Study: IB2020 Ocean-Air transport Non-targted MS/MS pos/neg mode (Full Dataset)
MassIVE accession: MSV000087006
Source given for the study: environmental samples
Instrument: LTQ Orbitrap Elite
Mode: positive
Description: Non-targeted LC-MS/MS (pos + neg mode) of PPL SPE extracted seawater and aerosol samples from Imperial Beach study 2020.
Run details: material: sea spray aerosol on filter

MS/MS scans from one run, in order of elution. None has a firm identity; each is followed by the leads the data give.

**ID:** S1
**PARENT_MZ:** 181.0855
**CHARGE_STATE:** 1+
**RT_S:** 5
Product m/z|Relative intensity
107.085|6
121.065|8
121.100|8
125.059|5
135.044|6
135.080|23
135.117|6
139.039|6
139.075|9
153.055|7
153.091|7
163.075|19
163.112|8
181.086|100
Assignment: Losses from the precursor: H2O to 163.075, C2H2O to 139.075, CH2O2 to 135.080, C2H4O2 to 121.065. C10H13O3+; most likely C10H12O3 as [M+H]+. No structure assigned.

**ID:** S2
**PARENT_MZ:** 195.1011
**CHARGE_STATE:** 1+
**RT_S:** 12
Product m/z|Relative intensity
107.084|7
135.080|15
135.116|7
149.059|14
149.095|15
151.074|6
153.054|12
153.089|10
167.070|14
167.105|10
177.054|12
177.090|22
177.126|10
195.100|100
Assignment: Losses from the precursor: H2O to 177.090, CH2O2 to 149.095, C2H6O to 149.059, C2H4O2 to 135.080. C11H15O3+; most likely C11H14O3 as [M+H]+. No structure assigned.

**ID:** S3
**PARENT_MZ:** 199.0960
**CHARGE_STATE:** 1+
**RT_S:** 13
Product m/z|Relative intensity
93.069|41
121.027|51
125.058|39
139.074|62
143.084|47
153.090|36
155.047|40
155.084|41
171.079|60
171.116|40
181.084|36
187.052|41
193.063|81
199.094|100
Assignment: Losses from the precursor: H2O to 181.084, CH2O2 to 153.090, C2H4O2 to 139.074. Best ion formula, uncertain: C10H15O4+.

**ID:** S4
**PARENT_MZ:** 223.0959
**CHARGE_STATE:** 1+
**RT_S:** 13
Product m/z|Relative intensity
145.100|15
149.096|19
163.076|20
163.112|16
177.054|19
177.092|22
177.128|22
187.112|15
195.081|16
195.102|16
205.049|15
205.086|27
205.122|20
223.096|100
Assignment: Losses from the precursor: H2O to 205.086, CH2O2 to 177.092, C2H4O2 to 163.076, C2H2O3 to 149.096. Best ion formula, uncertain: C12H15O4+.

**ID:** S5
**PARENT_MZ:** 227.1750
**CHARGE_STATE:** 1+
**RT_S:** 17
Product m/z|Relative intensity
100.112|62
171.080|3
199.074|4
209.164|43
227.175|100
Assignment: Losses from the precursor: H2O to 209.164. C12H23N2O2+; most likely C12H22N2O2 as [M+H]+. No structure assigned. A better scan would help confirm this.

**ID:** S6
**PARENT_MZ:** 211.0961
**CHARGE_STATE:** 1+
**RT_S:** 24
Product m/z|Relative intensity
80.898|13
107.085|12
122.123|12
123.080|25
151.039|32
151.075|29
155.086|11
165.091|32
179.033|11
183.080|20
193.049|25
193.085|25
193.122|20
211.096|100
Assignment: Losses from the precursor: H2O to 193.085, CH2O2 to 165.091, C2H4O2 to 151.075. Best ion formula, uncertain: C11H15O4+.

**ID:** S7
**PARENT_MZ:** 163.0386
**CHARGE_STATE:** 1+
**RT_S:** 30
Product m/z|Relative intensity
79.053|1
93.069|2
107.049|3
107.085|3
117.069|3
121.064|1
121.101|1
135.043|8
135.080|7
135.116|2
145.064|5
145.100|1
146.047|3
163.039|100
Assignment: Losses from the precursor: CO to 135.043. Best ion formula, uncertain: C9H7O3+. May be an in-source fragment.

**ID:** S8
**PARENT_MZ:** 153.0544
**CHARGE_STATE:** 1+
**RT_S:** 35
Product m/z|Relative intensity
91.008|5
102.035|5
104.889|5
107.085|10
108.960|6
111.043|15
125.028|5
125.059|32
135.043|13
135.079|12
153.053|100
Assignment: Losses from the precursor: H2O to 135.043, CO to 125.059, C2H2O to 111.043. C8H9O3+; most likely C8H8O3 as [M+H]+. No structure assigned.
Structure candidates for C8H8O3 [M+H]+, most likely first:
- Ortho-Vanillin, COc1cccc(C=O)c1O 0.17
- 3-methyl-5-(2-oxopropylidene)furan-2-one, CC(=O)C=C1C=C(C)C(=O)O1 0.05
- 2-(4-methyl-5-oxofuran-2-ylidene)propanal, CC1=CC(=C(C)C=O)OC1=O 0.03
- none of these 0.75

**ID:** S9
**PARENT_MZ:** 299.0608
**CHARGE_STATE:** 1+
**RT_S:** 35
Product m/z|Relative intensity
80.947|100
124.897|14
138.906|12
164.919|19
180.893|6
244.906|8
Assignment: Reads as inorganic or metal-containing ion.

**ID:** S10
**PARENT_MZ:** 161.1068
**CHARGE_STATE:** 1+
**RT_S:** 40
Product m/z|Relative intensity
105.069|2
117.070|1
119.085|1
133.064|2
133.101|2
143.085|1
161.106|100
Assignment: Composition C10H13N2+; not identified further.

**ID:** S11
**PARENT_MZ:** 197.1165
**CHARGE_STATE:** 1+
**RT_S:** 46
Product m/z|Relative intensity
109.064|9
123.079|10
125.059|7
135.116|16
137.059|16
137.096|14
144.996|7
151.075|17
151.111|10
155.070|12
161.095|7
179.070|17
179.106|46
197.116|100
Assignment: Losses from the precursor: H2O to 179.106, C3H6 to 155.070, C2H6O to 151.075, C2H4O2 to 137.096. [M+H]+ of C11H16O3; a weak lead is Loliolide, CC1(C)CC(O)CC2(C)OC(=O)C=C12 or something close to it.
Structure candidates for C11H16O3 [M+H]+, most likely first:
- Loliolide, CC1(C)CC(O)CC2(C)OC(=O)C=C12 0.24
- none of these 0.76

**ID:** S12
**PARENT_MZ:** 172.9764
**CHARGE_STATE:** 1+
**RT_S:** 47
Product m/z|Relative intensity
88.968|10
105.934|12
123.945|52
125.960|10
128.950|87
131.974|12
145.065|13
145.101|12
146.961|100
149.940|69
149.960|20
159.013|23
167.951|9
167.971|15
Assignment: Reads as inorganic or metal-containing ion.

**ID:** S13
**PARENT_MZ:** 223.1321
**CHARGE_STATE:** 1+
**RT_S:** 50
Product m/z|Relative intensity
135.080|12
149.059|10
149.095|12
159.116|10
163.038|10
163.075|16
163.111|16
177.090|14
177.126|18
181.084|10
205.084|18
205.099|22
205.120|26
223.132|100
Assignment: Losses from the precursor: C3H6 to 181.084, CH2O2 to 177.126, C2H6O to 177.090, C2H4O2 to 163.111. Composition C13H19O3+; not identified further.

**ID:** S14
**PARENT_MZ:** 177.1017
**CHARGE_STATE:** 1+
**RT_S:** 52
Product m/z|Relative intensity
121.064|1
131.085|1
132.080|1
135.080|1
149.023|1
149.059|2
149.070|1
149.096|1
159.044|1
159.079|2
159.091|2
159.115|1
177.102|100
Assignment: Losses from the precursor: H2O to 159.091, C2H4 to 149.070, CH3NO to 132.080. Best ion formula, uncertain: C10H13N2O+.

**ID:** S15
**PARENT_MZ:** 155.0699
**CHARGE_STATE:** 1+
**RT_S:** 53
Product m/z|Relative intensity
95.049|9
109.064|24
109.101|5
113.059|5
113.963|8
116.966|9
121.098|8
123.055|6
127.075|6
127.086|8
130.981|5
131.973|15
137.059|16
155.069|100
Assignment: Losses from the precursor: H2O to 137.059, CO to 127.075, CH2O2 to 109.064, C2H4O2 to 95.049. Low-mass fragments fit 137.059 C8H9O2+, 109.064 C7H9O+, 95.049 C6H7O+.

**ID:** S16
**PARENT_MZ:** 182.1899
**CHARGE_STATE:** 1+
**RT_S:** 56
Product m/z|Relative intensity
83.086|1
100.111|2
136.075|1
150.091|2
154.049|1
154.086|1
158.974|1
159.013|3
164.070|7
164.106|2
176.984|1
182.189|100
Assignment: Best ion formula, uncertain: C12H24N+.

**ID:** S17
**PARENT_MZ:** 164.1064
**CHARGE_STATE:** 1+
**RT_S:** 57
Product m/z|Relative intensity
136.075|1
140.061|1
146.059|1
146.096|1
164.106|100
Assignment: Losses from the precursor: H2O to 146.096, C2H4 to 136.075. C10H14NO+; most likely C10H13NO as [M+H]+. No structure assigned.

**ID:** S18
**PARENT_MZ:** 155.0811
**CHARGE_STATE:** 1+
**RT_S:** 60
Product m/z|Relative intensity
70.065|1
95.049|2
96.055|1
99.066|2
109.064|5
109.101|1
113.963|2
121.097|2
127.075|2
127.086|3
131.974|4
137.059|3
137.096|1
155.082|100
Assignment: Losses from the precursor: CO to 127.086. Best ion formula, uncertain: C7H11N2O2+.

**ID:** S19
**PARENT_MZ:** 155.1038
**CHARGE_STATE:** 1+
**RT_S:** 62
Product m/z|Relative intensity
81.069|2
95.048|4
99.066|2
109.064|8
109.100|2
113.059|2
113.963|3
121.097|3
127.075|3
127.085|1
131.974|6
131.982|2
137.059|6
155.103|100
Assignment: Low-mass fragments fit 121.097 C4H13N2O2+, 109.064 C7H9O+, 95.048 C6H7O+.

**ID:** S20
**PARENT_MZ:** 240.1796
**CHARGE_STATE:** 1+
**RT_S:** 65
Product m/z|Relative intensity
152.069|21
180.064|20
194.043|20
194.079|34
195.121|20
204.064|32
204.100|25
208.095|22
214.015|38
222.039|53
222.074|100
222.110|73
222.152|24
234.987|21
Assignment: Losses from the precursor: C2H7N to 195.121. Composition C10H26NO5+; not identified further. A better scan would help confirm this.

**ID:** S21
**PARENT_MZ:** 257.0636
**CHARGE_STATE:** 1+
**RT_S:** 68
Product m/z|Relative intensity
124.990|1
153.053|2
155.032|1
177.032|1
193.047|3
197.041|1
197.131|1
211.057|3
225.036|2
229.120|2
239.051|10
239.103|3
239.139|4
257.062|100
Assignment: Losses from the precursor: CH2O2 to 211.057, C2H4O2 to 197.041, CH2O2 + H2O to 193.047.

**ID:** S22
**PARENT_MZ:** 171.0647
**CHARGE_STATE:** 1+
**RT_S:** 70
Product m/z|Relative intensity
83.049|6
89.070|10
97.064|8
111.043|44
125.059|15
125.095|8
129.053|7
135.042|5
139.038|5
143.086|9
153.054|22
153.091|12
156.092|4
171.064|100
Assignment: Losses from the precursor: H2O to 153.054, CH2O2 to 125.059, C2H4O2 to 111.043, C2H2O3 to 97.064. C8H11O4+; most likely C8H10O4 as [M+H]+. No structure assigned.

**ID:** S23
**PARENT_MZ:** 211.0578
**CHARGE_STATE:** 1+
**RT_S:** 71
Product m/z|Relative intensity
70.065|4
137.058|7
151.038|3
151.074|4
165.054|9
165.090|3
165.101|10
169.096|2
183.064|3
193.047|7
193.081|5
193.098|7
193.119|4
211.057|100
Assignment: Losses from the precursor: H2O to 193.047, CO to 183.064, CH2O2 to 165.054, C2H2O3 to 137.058.

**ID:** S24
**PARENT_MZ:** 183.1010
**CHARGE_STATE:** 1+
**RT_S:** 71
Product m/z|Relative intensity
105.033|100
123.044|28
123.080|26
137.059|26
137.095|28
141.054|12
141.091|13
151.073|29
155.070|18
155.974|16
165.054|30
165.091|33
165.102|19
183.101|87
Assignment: Losses from the precursor: H2O to 165.091, CH2O2 to 137.095, C2H6O to 137.059, C2H4O2 to 123.080. C10H15O3+; most likely C10H14O3 as [M+H]+. No structure assigned.

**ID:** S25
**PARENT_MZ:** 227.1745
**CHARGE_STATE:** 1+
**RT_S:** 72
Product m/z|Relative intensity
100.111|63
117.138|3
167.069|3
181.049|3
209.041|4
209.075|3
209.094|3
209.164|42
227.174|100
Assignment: Losses from the precursor: H2O to 209.164. C12H23N2O2+; most likely C12H22N2O2 as [M+H]+. No structure assigned. A better scan would help confirm this.

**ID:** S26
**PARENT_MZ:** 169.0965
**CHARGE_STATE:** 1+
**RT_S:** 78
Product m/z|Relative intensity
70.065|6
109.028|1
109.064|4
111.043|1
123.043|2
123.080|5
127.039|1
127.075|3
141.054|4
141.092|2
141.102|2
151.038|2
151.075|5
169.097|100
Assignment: Losses from the precursor: CO to 141.102. C8H13N2O2+; most likely C8H12N2O2 as [M+H]+. No structure assigned.
Structure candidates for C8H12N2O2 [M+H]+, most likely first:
- Cyclo(-Ala-Pro), CC1N=C(O)C2CCCN2C1=O 0.47
- none of these 0.53

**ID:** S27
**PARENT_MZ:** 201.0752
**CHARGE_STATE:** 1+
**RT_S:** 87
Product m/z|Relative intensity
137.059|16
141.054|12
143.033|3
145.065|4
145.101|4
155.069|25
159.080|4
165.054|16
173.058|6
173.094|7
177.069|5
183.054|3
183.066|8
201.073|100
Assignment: Losses from the precursor: 2 H2O to 165.054, CH2O2 to 155.069, C2H4O2 to 141.054, CH2O2 + H2O to 137.059. Low-mass fragments fit 143.033 C6H7O4+, 141.054 C7H9O3+.

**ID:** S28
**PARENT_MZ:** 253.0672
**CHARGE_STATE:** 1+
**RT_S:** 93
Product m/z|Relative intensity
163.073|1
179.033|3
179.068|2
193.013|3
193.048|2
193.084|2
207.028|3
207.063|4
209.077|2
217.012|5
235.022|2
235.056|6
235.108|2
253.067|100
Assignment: Losses from the precursor: H2O to 235.056, CO2 to 209.077, CH2O2 to 207.063, C2H2O3 to 179.068. C10H14NaO6+; most likely C10H14O6 as [M+Na]+. No structure assigned.

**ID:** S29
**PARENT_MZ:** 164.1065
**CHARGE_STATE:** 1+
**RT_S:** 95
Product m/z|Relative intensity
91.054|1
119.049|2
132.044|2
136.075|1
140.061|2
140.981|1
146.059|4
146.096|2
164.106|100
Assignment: Losses from the precursor: H2O to 146.096, C2H4 to 136.075, C2H7N to 119.049. C10H14NO+; most likely C10H13NO as [M+H]+. No structure assigned.
